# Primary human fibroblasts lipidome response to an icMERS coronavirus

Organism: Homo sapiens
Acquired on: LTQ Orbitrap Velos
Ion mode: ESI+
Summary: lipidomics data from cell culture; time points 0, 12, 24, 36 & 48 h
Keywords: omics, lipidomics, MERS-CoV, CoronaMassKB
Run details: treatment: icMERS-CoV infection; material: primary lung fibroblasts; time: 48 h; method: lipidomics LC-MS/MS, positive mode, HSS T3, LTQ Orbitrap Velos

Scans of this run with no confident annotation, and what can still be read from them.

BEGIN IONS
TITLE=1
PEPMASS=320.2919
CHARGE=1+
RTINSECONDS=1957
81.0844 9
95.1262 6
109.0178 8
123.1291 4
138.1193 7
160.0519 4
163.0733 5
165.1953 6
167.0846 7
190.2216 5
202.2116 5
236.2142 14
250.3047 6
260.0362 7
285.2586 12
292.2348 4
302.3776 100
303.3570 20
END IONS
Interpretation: Ion formula probably C19H39NNaO+. Another ion of the same compound would help confirm this. Some main peaks are unassigned, so the spectrum may be mixed.

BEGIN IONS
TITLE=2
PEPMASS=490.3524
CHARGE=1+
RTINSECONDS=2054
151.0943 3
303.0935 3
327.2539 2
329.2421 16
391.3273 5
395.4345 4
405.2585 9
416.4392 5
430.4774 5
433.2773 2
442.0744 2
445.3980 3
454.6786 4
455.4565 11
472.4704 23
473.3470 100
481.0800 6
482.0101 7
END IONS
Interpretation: Ion formula probably C29H48NO5+.
Assigned peaks: 473.3470 C29H47NO4+•

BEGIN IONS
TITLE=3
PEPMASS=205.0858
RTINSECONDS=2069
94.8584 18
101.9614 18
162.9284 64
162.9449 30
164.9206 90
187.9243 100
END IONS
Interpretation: Likely inorganic or metal-containing ion.

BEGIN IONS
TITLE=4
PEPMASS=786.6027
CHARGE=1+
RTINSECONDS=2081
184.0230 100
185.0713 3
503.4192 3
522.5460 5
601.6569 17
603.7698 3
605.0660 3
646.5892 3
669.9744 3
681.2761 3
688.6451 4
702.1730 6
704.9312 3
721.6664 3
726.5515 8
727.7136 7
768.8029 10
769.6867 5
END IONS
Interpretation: Ion formula probably C44H85NO8P+. A better scan would help confirm this.
Assigned peaks: 184.0230 C7H6NO5+

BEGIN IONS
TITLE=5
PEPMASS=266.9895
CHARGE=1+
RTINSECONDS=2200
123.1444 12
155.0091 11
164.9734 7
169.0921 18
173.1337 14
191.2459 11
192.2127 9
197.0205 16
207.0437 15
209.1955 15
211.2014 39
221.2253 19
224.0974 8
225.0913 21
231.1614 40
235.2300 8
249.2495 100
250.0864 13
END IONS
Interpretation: Likely inorganic or metal-containing ion. A better scan would help confirm this.

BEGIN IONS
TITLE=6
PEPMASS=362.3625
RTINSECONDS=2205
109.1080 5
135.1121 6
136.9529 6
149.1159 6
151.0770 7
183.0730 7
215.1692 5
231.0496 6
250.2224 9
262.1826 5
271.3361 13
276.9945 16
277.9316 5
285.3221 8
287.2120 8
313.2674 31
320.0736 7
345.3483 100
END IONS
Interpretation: Ion formula probably C21H48NO3+. Another ion of the same compound would help confirm this. Some main peaks are unassigned, so the spectrum may be mixed.

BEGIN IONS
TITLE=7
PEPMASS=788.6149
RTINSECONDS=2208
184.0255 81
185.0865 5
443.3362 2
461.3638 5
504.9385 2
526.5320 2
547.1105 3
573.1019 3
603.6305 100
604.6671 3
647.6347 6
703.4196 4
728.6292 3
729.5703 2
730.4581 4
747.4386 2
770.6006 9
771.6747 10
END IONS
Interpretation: Ion formula probably C44H87NO8P+. Likely class: Glycerophospholipids.
Assigned peaks: 647.6347 C43H83O3+ loss of CH4NO5P

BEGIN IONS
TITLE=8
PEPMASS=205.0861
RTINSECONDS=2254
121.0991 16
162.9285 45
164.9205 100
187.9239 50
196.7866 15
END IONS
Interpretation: Likely inorganic or metal-containing ion. A better scan would help confirm this.

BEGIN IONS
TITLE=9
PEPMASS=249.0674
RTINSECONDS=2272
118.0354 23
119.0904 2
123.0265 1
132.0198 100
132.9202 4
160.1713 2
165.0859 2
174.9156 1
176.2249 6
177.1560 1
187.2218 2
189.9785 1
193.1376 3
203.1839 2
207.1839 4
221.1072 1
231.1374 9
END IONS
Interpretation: Tentative formulas, best first: C13H14O3P+ (score 0.31, explains 26%).

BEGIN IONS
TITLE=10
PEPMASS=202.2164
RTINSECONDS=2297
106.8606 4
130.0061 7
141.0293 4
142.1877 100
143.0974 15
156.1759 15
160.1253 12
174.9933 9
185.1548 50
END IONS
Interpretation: Ion formula probably C12H28NO+. Some main peaks are unassigned, so the spectrum may be mixed.

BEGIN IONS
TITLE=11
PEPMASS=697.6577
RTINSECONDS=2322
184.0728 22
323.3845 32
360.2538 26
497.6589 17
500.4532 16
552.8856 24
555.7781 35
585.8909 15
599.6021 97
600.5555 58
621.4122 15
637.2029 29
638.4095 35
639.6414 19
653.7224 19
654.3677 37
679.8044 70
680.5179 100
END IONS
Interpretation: Ion formula C44H86N2NaO2+; adduct and structure open. Another ion of the same compound would help confirm this. Some main peaks are unassigned, so the spectrum may be mixed.

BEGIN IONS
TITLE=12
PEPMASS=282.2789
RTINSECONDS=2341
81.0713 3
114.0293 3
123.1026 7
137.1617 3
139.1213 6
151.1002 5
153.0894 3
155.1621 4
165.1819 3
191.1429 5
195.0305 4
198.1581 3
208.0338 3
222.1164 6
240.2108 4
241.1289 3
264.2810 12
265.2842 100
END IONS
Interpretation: Ion formula probably C18H36NO+. Some main peaks are unassigned, so the spectrum may be mixed.

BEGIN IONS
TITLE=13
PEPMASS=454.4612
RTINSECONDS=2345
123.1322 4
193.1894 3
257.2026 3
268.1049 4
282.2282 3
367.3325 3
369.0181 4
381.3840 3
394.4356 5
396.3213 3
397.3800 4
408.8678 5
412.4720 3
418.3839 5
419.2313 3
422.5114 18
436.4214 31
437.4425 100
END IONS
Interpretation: Ion formula probably C29H60NO2+. Some main peaks are unassigned, so the spectrum may be mixed.

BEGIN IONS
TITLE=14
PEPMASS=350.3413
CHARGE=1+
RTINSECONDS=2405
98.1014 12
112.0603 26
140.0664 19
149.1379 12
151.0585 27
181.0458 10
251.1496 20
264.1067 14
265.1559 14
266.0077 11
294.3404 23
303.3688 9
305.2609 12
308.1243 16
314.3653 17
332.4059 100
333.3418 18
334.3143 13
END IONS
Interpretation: Neutral losses: HCl to 314.3653.

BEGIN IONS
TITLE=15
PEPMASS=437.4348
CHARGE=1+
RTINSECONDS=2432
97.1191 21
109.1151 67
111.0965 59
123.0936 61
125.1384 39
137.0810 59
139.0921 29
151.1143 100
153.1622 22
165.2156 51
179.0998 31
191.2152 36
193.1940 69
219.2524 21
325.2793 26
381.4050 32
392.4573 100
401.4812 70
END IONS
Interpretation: Ion formula C29H57O2+; adduct and structure open. A better scan would help confirm this. Some main peaks are unassigned, so the spectrum may be mixed.

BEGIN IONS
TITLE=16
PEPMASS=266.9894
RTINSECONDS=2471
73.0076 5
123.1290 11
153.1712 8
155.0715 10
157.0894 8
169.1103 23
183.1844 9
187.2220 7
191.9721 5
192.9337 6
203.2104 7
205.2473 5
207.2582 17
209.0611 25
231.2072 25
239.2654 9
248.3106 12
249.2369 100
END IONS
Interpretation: Likely inorganic or metal-containing ion. A better scan would help confirm this.

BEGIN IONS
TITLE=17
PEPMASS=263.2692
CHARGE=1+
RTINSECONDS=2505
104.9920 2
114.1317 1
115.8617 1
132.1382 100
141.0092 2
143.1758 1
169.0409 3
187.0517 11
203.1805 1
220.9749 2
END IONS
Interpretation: Ion formula probably C14H35N2O2+.
Assigned peaks: 132.1382 C7H18NO+ loss of C7H17NO

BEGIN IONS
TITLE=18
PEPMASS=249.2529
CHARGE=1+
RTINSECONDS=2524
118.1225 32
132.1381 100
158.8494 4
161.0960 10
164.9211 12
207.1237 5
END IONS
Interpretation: Fragments with one fitting formula: 132.1381 C7H18NO+, 118.1225 C6H16NO+.

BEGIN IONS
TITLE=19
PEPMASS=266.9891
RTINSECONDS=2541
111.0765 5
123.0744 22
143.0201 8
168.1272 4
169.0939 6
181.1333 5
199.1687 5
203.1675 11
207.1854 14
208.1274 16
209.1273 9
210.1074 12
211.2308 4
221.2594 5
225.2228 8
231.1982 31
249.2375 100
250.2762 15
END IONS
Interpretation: Likely inorganic or metal-containing ion. A better scan would help confirm this.

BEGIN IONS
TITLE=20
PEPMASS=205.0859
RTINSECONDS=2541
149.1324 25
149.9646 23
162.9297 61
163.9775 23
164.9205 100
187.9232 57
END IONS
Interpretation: Likely inorganic or metal-containing ion.

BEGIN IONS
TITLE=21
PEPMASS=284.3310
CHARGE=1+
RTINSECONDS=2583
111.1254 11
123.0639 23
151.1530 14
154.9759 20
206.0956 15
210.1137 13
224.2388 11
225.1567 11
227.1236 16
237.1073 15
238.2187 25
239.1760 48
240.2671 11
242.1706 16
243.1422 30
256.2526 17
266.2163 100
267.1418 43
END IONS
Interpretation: Ion formula probably C19H42N+.

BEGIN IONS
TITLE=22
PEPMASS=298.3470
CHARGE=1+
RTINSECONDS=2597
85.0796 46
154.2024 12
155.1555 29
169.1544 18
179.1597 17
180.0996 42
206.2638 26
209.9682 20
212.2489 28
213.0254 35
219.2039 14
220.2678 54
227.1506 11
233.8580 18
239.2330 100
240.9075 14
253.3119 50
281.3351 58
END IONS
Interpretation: Ion formula probably C20H44N+.

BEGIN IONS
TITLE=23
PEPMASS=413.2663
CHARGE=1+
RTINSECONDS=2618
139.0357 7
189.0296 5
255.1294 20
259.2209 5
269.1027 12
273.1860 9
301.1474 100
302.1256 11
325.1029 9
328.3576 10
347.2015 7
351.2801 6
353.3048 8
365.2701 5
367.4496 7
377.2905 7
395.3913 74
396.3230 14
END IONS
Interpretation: Ion formula probably C24H38NaO4+.

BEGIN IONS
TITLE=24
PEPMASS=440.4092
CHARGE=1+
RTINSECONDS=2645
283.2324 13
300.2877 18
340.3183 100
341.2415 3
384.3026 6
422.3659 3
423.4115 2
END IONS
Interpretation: Ion formula probably C27H54NO3+.

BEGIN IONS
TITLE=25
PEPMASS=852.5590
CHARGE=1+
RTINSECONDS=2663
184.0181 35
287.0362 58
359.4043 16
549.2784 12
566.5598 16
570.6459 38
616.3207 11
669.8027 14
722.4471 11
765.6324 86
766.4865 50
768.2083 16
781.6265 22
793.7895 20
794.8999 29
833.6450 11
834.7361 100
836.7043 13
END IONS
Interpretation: Ion formula probably C43H83NO13P+. Another ion of the same compound would help confirm this. Some main peaks are unassigned, so the spectrum may be mixed.
